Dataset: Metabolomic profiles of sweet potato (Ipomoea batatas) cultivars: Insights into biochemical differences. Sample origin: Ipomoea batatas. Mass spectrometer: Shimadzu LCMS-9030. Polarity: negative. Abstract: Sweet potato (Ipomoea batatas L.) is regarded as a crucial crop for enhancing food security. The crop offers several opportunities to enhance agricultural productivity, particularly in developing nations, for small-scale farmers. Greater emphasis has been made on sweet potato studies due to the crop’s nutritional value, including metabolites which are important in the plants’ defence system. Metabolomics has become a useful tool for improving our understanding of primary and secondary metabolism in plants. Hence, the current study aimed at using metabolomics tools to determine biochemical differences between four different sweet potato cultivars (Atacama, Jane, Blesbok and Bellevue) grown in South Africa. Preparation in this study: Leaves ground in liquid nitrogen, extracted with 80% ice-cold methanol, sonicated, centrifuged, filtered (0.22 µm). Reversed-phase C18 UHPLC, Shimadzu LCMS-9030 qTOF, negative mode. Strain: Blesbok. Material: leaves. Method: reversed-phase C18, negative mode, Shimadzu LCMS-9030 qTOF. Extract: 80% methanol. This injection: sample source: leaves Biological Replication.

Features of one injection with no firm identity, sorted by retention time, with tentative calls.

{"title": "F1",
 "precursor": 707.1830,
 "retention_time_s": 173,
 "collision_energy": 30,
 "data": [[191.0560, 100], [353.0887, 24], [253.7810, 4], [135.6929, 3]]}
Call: Best ion formula, uncertain: C32H35O18-.
Peak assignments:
  353.0887: C16H17O9-
  191.0560: C7H11O6-

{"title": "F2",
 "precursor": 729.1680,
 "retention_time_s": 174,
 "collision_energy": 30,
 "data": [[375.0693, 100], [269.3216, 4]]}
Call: Best ion formula, uncertain: C32H34NaO18-. This ion alone may not settle the call.
Peak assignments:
  375.0693: C16H16NaO9-

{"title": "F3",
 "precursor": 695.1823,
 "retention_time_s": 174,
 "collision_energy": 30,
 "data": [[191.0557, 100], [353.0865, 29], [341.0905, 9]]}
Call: Ion C31H35O18-, likely [M-H]- of C31H36O18; structure open.
Peak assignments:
  353.0865: C16H17O9-
  191.0557: C7H11O6-

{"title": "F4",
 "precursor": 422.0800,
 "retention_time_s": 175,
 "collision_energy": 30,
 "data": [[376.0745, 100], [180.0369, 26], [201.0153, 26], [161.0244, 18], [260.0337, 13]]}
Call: Losses from the precursor: CH2O2 to 376.0745. Ranked ion formulas (unconfirmed): C15H21ClN3O7S- (score 0.24, explains 100%).

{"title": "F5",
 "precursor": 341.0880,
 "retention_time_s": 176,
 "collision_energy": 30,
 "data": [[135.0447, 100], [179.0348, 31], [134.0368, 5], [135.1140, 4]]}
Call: Likely Caffeic acid 3-glucoside, O=C(O)C=Cc1ccc(O)c(OC2OC(CO)C(O)C(O)C2O)c1 or a close isomer (C15H18O9, [M-H]-). Likely class: Organooxygen compounds.
Chance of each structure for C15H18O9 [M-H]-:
  Glucocaffeic acid, O=C(O)C=Cc1ccc(OC2OC(CO)C(O)C(O)C2O)c(O)c1: 10%
  Caffeic acid hexoside, O=C(C=Cc1ccc(O)c(O)c1)OC1OC(CO)C(O)C(O)C1O: 10%
  Caffeic acid 3-glucoside, O=C(O)C=Cc1ccc(O)c(OC2OC(CO)C(O)C(O)C2O)c1: 6%
  not listed: 74%
Peak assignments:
  179.0348: C9H7O4-
  135.0447: C8H7O2-

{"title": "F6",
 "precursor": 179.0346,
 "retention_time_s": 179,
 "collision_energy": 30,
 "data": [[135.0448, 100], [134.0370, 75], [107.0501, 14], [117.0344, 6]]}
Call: [M-H]- of C9H8O4, probably Caffeic acid, O=C(O)C=Cc1ccc(O)c(O)c1.
Chance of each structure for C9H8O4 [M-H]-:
  Caffeic acid, O=C(O)C=Cc1ccc(O)c(O)c1: 73%
  not listed: 27%
Peak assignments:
  135.0448: C8H7O2-
  134.0370: C8H6O2-•
  117.0344: C8H5O-
  107.0501: C7H7O-

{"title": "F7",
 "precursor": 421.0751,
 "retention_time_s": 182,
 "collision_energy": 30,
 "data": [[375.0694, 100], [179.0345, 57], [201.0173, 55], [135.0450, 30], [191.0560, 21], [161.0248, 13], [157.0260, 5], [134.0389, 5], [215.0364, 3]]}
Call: Losses from the precursor: CH2O2 to 375.0694.

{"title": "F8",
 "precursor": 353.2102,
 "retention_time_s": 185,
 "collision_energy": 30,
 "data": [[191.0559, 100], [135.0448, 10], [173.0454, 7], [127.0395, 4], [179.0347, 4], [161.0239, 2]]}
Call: Ranked ion formulas (unconfirmed): C16H34O6P- (score 0.87, explains 95%). The first would be C16H35O6P as [M-H]-. The spectrum may be mixed.

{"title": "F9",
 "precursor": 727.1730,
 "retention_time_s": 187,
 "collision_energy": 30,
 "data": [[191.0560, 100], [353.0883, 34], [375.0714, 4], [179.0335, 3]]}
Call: Ranked ion formulas (unconfirmed): C25H36N4O19P- (score 0.20, explains 100%).

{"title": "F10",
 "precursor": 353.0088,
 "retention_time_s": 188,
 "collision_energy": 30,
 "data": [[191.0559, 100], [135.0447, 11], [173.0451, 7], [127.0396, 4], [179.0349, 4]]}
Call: Likely multiply charged ion. This ion alone may not settle the call. The spectrum may be mixed.

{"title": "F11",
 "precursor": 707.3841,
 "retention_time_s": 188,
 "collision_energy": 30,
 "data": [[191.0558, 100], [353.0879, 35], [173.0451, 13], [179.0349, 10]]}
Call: Ranked ion formulas (unconfirmed): C38H59O10S- (score 0.19, explains 95%); C41H55O10- (score 0.19, explains 95%). The spectrum may be mixed.

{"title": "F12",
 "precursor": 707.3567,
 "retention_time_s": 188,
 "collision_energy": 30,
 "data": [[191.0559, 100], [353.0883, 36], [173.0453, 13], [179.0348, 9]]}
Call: Ranked ion formulas (unconfirmed): C39H51N2O10- (score 0.20, explains 100%). The spectrum may be mixed.

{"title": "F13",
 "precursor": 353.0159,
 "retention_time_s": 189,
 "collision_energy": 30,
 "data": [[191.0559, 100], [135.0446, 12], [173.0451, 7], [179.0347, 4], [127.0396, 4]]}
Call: Ranked ion formulas (unconfirmed): C15H13O6S2- (score 0.77, explains 95%). The first would be C15H14O6S2 as [M-H]-. If C15H13O6S2-: peaks explained: 179.0347 C9H7O4-, 173.0451 C7H9O5-, 135.0446 C8H7O2-. The spectrum may be mixed.

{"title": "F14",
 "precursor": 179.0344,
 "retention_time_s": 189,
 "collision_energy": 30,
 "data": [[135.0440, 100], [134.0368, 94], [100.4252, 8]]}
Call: Likely Caffeic acid, O=C(O)C=Cc1ccc(O)c(O)c1 or a close isomer (C9H8O4, [M-H]-).
Chance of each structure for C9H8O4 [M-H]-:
  Caffeic acid, O=C(O)C=Cc1ccc(O)c(O)c1: 37%
  not listed: 63%
Peak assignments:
  135.0440: C8H7O2-
  134.0368: C8H6O2-•

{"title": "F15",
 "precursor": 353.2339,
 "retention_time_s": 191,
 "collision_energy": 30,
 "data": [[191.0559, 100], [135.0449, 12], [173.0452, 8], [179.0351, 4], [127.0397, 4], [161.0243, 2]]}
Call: Composition C20H33O5-; not identified further. Some main peaks are unassigned, so the spectrum may be mixed. The spectrum may be mixed.

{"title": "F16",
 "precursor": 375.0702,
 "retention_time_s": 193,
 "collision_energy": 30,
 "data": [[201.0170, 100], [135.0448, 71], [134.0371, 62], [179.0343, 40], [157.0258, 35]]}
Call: [M+Na-2H]- of C16H18O9, probably Chlorogenic Acid, O=C(C=Cc1ccc(O)c(O)c1)OC1CC(O)(C(=O)O)CC(O)C1O. Likely class: Cinnamic acids and derivatives. This ion alone may not settle the call.
Peak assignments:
  201.0170: C9H6NaO4-
  179.0343: C9H7O4- caffeate
  135.0448: C8H7O2- (*C=Cc1ccc(O)c(O)c1)
  134.0371: C8H6O2-•

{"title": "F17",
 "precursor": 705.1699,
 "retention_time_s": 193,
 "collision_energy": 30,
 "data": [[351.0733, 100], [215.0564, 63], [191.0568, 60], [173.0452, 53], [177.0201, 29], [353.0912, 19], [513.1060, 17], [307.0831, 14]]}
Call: Composition C32H33O18-; not identified further. Likely class: Organooxygen compounds.
Peak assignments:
  307.0831: C15H15O7-
  215.0564: C9H11O6-
  191.0568: C7H11O6-
  173.0452: C7H9O5-

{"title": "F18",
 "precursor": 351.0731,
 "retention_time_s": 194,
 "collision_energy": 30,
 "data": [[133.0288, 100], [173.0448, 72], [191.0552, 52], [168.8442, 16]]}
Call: [M-H]- of C16H16O9; a weak lead is Chlorogenoquinone (Not validated), O=C(C=CC1=CC(=O)C(=O)C=C1)OC1CC(O)(C(=O)O)CC(O)C1O or something close to it. Likely class: Organooxygen compounds.
Chance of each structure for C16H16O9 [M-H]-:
  Chlorogenoquinone (Not validated), O=C(C=CC1=CC(=O)C(=O)C=C1)OC1CC(O)(C(=O)O)CC(O)C1O: 18%
  not listed: 82%
Peak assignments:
  173.0448: C7H9O5-
  133.0288: C8H5O2-

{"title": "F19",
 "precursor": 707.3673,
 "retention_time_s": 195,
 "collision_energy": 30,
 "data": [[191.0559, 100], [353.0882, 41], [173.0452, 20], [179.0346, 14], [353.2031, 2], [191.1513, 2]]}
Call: Ranked ion formulas (unconfirmed): C38H51N4O9- (score 0.13, explains 96%). The spectrum may be mixed.

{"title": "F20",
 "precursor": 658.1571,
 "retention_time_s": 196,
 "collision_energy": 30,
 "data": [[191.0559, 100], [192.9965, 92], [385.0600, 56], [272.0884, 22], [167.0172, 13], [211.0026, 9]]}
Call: Best ion formula, uncertain: C26H32N3O15S-.
Peak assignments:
  385.0600: C16H17O9S-
  272.0884: C10H14N3O6-
  192.9965: C9H5O3S-
  191.0559: C7H11O6-
  167.0172: C8H7O2S-

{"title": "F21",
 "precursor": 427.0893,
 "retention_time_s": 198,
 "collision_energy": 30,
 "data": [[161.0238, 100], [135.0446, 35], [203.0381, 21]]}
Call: Ion C18H19O12-, likely [M-H]- of C18H20O12; structure open.
Chance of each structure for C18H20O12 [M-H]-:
  O=C(O)CC(=O)OCC1OC(OC(=O)C=Cc2ccc(O)c(O)c2)C(O)C(O)C1O (in silico): 15%
  not listed: 85%
Peak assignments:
  161.0238: C9H5O3-
  135.0446: C8H7O2-

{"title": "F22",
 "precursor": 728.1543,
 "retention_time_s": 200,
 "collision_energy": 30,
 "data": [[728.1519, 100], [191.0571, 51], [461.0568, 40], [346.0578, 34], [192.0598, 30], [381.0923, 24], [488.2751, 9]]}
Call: Best ion formula, uncertain: C23H36N7O14P2S-. This scan alone may not settle the call.
Peak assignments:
  728.1519: precursor
  191.0571: C8H7N4O2-

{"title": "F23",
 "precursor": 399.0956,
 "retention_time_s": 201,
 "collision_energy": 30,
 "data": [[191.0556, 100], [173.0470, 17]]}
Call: Best ion formula, uncertain: C17H19O11-. This ion alone may not settle the call.
Peak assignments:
  191.0556: C7H11O6-

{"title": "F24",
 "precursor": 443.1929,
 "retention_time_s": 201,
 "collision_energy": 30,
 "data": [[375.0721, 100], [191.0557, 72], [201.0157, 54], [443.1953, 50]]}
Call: Composition C21H31O10-; not identified further. This scan alone may not settle the call. Some main peaks are unassigned, so the spectrum may be mixed. The spectrum may be mixed.

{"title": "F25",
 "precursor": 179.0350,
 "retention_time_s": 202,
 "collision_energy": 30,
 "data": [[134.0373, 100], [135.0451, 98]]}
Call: Composition C9H7O4-; not identified further. May be an in-source fragment.
Peak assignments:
  135.0451: C8H7O2-
  134.0373: C8H6O2-•

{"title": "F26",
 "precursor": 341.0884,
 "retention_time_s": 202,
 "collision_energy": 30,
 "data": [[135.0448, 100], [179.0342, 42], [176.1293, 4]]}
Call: [M-H]- of C15H18O9; a weak lead is Caffeic acid 3-glucoside, O=C(O)C=Cc1ccc(O)c(OC2OC(CO)C(O)C(O)C2O)c1 or something close to it. This scan alone may not settle the call.
Chance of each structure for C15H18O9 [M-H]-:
  Caffeic acid 3-glucoside, O=C(O)C=Cc1ccc(O)c(OC2OC(CO)C(O)C(O)C2O)c1: 20%
  O=C(O)C=Cc1cc(O)cc(OC2OC(CO)C(O)C(O)C2O)c1: 7%
  Glucocaffeic acid, O=C(O)C=Cc1ccc(OC2OC(CO)C(O)C(O)C2O)c(O)c1: 6%
  not listed: 67%
Peak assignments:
  179.0342: C9H7O4-
  135.0448: C8H7O2-

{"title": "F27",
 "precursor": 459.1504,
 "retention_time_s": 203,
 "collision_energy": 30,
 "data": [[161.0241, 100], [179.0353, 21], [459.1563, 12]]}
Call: [M-H]- of C20H28O12; a weak lead is CC(O)(CO)C(O)COC1OC(COC(=O)C=Cc2ccc(O)c(O)c2)C(O)C(O)C1O or something close to it. This scan alone may not settle the call.
Peak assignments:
  179.0353: C9H7O4-
  161.0241: C9H5O3-

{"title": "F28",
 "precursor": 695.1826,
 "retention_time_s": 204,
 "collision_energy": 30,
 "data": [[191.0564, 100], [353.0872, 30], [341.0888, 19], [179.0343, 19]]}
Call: Ion C31H35O18-, likely [M-H]- of C31H36O18; structure open.
Peak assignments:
  353.0872: C16H17O9-
  341.0888: C15H17O9-
  191.0564: C7H11O6-
  179.0343: C9H7O4-

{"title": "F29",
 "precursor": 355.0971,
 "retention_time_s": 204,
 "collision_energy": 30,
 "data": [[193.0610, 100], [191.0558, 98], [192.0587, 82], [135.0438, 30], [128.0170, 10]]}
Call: Best ion formula, uncertain: C16H17O9-. What was isolated is the M+2 isotope of that ion.
